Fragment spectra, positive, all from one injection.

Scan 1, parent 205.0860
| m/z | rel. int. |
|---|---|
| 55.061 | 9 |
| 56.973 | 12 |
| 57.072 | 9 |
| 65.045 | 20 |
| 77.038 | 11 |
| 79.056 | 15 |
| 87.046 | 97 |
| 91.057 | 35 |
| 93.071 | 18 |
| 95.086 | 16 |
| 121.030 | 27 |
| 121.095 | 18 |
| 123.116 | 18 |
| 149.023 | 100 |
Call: Likely formula C12H12O3 ([M+H]+, ion C12H13O3+). Much of the strong signal is not assigned to this ion. Elutes at 20.7 min.

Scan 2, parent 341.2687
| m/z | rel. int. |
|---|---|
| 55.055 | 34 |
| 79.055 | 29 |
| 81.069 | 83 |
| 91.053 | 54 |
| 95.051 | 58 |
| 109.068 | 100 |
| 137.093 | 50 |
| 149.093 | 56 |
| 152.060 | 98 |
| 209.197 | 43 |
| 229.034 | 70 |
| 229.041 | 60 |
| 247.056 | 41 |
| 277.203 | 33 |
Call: Tentative composition C20H37O4+. Elutes at 20.7 min.

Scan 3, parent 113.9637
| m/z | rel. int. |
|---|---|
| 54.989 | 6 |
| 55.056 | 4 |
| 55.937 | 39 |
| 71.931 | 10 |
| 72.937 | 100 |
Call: Likely inorganic or metal-containing ion. Elutes at 20.7 min.

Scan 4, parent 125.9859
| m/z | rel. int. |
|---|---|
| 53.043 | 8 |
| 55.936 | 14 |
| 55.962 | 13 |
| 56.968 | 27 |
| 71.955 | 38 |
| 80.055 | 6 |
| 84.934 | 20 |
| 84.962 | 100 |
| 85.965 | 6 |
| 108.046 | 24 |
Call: Likely inorganic or metal-containing ion. Elutes at 20.7 min.

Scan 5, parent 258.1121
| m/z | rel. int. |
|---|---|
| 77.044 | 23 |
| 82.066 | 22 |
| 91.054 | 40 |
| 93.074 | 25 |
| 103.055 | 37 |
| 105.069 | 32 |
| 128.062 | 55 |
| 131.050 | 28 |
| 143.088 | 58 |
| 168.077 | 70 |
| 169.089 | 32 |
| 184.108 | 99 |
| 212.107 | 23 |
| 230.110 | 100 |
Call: Losses from the precursor: CH2O2 to 212.107. Small ions: 103.055 C8H7+, 91.054 C7H7+, 82.066 C5H8N+. Commonly read as 91.054 (benzyl or tropylium), though other structures fit. Elutes at 20.7 min.

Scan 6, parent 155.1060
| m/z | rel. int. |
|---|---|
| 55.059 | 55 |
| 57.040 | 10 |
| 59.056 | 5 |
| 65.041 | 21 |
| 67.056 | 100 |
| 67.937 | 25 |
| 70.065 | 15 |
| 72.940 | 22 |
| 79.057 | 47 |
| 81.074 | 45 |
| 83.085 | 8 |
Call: Small ions: 83.085 C6H11+. Elutes at 20.7 min.

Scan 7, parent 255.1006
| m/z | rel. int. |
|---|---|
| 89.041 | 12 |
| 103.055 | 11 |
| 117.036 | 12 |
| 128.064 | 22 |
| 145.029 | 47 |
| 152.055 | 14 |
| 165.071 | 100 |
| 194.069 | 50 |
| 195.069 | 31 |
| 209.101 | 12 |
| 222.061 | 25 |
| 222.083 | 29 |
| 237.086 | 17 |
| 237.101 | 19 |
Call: The ion is C16H15O3+. Much of the strong signal is not assigned to this ion. Elutes at 20.7 min.

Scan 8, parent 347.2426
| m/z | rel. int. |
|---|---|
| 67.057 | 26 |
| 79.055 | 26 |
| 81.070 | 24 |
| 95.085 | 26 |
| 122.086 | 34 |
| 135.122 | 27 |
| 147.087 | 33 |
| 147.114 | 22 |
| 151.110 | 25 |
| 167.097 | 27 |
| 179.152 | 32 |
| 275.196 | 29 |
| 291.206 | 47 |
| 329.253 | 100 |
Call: Small ions: 81.070 C6H9+, 79.055 C6H7+. Elutes at 20.7 min.

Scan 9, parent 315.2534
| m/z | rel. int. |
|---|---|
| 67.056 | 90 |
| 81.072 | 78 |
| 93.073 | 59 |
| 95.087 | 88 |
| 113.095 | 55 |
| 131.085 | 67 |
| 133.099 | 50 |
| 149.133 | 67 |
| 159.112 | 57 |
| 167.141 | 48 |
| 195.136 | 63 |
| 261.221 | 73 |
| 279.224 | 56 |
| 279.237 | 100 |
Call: The ion is C18H35O4+. This scan alone may not settle the call. Much of the strong signal is not assigned to this ion. Elutes at 20.8 min.

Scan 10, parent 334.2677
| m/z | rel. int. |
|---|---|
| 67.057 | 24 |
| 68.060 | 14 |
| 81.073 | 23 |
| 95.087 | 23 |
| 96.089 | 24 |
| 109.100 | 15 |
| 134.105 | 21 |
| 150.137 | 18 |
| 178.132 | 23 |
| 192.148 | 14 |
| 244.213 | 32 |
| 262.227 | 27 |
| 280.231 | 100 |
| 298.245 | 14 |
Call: Not annotated. Elutes at 20.8 min.

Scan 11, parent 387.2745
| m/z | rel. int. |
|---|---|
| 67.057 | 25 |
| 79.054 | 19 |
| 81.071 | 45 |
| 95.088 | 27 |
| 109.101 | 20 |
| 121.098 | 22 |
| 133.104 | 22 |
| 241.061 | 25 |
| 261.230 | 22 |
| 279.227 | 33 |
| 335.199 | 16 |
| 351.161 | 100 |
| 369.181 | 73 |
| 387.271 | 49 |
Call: Small ions: 109.101 C8H13+, 81.071 C6H9+, 79.054 C6H7+. Elutes at 20.8 min.

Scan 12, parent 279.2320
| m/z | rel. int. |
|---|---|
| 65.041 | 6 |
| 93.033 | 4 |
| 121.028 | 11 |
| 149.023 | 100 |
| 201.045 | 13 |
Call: The ion is C18H31O2+. This scan alone may not settle the call. Much of the strong signal is not assigned to this ion. Elutes at 20.8 min.

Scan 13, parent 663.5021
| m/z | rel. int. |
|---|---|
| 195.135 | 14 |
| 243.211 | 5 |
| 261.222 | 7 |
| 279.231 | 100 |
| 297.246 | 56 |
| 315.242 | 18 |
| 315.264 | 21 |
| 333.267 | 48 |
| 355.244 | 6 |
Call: Tentative formulas, best first: C35H72N2O7P+ (score 0.15, explains 96%). Elutes at 20.8 min.

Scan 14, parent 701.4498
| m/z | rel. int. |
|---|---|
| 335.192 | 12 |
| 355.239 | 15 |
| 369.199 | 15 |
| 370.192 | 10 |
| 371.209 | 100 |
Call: Tentative formulas, best first: C39H67NaO7P+ (score 0.09, explains 100%). Elutes at 20.8 min.

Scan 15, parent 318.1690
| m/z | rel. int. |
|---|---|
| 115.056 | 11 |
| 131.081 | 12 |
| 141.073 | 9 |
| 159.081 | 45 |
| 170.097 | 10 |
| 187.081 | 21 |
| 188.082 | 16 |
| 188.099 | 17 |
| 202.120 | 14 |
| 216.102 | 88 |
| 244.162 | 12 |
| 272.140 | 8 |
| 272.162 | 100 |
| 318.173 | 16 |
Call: Tentative composition C18H24NO4+. This scan alone may not settle the call. Elutes at 20.8 min.

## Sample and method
Source given for the study: vinegar
Acquired on: Agilent 5977B,  TripleTOF5600
This injection: material: commercial vinegar
Project: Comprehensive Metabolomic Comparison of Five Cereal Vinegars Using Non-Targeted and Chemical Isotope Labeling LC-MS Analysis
Tags: GC-MS, LC-MS
